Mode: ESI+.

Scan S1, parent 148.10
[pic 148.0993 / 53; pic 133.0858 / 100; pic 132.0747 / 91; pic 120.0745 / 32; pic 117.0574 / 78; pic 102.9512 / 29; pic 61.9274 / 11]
Reads as inorganic or metal-containing ion. This scan alone may not settle the call. Eluted at 4.3 min.

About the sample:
Organism or sample type: Mus musculus
Mass spectrometer: ABI Sciex 5600 TripleTOF
Sample: genotype: Ahr knockout (Ahr-/-); material: serum; treatment: none (chow diet); chromatography: Reversed phase; ACQUITY UPLC BEH C18 (100 x 2.1mm,1.7um)
Dataset: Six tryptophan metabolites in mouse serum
